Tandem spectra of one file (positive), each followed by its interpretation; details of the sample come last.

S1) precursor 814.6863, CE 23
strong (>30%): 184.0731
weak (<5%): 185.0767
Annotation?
Probably SM 42:2;O2, C47H93N2O6P, as [M+H]+. The selected precursor is its M+1 isotope peak. (p = 0.84) The spectrum may be mixed. Observed at 8.3 min.

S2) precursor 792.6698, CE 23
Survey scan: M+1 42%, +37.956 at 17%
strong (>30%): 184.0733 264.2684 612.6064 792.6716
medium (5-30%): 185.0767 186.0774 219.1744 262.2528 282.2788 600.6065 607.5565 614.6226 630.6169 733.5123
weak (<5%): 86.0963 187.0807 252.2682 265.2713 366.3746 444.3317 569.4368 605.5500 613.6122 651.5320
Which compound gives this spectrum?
Losses from the precursor: C6H10O5 to 630.6169, C6H12O6 to 612.6064. Formula: undetermined. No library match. Observed at 8.3 min.

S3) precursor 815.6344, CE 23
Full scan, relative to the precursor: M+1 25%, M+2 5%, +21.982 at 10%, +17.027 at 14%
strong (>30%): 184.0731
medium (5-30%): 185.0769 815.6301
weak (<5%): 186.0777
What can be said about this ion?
Lipid PC 38:2 (C46H88NO8P, [M+H]+); chains and positions are not fixed. The selected precursor is its M+1 isotope peak. (p = 0.93). Observed at 8.3 min.

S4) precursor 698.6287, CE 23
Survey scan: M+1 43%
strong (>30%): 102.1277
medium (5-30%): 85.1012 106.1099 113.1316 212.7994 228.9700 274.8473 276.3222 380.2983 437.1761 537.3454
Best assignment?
Best ion formula, uncertain: C42H84NO6+. A better scan would help confirm this. (p = 0.81). Observed at 8.3 min.
Annotated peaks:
  m/z 85.1012 C6H13+
  m/z 102.1277 C6H16N+
  m/z 113.1316 C8H17+

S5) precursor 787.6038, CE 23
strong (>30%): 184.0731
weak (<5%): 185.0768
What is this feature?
Ion formula C44H85NO8P+; adduct and structure open. The selected precursor is its M+1 isotope peak. (p = 0.98) The spectrum may be mixed. Observed at 8.3 min.

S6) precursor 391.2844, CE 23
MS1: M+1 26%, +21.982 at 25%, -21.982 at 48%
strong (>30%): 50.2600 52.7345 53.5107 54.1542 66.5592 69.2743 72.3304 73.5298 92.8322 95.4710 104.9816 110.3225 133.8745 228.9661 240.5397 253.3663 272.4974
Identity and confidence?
Best ion formula, uncertain: C24H39O4+. Another ion of the same compound would help confirm this. Much of the strong signal is not assigned to this ion. Observed at 8.3 min.

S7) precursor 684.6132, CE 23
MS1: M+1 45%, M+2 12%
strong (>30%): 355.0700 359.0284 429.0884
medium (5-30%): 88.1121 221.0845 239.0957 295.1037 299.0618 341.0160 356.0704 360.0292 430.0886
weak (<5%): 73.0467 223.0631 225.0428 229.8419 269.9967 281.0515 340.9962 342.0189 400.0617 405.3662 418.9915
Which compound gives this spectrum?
Likely siloxane background ion. (p = 0.95). Observed at 8.3 min.

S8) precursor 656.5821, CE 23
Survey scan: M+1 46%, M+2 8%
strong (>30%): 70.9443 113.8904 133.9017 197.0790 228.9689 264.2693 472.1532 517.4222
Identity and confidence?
Best ion formula, uncertain: C39H78NO6+. Observed at 8.3 min.

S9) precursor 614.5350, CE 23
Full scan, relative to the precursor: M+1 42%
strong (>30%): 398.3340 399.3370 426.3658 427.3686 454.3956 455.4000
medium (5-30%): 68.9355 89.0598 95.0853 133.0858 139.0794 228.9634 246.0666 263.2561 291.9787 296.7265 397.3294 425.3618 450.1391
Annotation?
Ion formula C36H72NO6+; adduct and structure open. A better scan would help confirm this. Observed at 8.3 min.

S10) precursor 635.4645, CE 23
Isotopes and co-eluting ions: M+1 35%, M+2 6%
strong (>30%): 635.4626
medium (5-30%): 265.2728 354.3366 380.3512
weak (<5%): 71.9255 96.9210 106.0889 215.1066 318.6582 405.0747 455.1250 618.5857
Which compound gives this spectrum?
Ion formula C36H68KO6+; adduct and structure open. Another ion of the same compound would help confirm this. Observed at 8.3 min.

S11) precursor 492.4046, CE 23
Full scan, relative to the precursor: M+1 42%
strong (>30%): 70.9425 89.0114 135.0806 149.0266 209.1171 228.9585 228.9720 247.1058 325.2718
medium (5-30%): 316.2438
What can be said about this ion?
Best ion formula, uncertain: C30H54NO4+. Observed at 8.4 min.

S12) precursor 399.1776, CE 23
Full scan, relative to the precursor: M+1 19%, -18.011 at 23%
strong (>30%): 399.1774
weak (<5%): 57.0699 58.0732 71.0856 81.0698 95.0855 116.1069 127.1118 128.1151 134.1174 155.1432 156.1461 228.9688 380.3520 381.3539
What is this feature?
Best ion formula, uncertain: C21H28NaO6+. Another ion of the same compound would help confirm this. Observed at 8.4 min.

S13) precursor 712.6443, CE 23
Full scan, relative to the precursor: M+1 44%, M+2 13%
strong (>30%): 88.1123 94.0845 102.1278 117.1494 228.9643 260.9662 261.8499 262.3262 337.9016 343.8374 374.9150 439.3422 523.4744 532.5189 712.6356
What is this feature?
Best ion formula, uncertain: C43H86NO6+. Much of the strong signal is not assigned to this ion. Observed at 8.4 min.

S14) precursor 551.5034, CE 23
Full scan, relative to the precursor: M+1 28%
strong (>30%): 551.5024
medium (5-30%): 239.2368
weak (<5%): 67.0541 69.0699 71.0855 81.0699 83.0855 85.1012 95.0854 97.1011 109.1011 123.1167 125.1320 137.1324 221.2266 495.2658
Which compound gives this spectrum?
Ion formula C35H67O4+; adduct and structure open. (p = 1.00). Observed at 8.4 min.
Annotated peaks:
  m/z 67.0541 C5H7+
  m/z 69.0699 C5H9+
  m/z 71.0855 C5H11+
  m/z 81.0699 C6H9+
  m/z 83.0855 C6H11+
  m/z 85.1012 C6H13+
  m/z 95.0854 C7H11+
  m/z 97.1011 C7H13+
  m/z 109.1011 C8H13+
  m/z 123.1167 C9H15+
  m/z 125.1320 C9H17+
  m/z 137.1324 C10H17+
  m/z 221.2266 C16H29+
  m/z 239.2368 C16H31O+
  m/z 551.5024 C35H67O4+ precursor

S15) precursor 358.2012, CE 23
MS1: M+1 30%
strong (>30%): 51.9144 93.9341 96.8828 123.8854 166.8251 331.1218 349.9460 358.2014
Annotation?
Best ion formula, uncertain: C21H28NO4+. A better scan would help confirm this. Observed at 8.4 min.

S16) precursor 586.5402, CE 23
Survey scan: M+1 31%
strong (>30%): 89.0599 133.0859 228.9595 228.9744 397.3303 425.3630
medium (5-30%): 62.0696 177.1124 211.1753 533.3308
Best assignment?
Ion formula C35H72NO5+; adduct and structure open. A better scan would help confirm this. Much of the strong signal is not assigned to this ion. Observed at 8.4 min.

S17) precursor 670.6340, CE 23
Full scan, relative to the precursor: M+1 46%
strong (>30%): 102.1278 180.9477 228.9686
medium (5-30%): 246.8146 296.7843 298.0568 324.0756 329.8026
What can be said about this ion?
Best ion formula, uncertain: C41H84NO5+. Observed at 8.4 min.

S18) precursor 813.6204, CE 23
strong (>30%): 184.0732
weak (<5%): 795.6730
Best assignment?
Probably PC 38:3, C46H86NO8P, as [M+H]+. The selected precursor is its M+1 isotope peak. (p = 0.87) The spectrum may be mixed. Observed at 8.4 min.

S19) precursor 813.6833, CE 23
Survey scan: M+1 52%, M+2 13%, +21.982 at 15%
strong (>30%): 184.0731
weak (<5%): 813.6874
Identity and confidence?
Probably SM 42:2;O2, C47H93N2O6P, as [M+H]+. Another ion of the same compound would help confirm this. (p = 0.77). Observed at 8.5 min.
Annotated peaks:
  m/z 184.0731 C5H15NO4P+
  m/z 813.6874 C47H94N2O6P+ precursor

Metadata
Organism: Homo sapiens
MS platform: Thermo Orbitrap Exploris 240
Preparation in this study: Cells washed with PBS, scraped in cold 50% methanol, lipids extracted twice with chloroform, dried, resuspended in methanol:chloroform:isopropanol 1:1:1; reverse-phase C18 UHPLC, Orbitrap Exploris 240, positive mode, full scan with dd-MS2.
Material: cultured fibroblast cells
Treatment: mock infection
Time: 24 hours post infection
Strain: HFF-hTERT fibroblasts
Dataset: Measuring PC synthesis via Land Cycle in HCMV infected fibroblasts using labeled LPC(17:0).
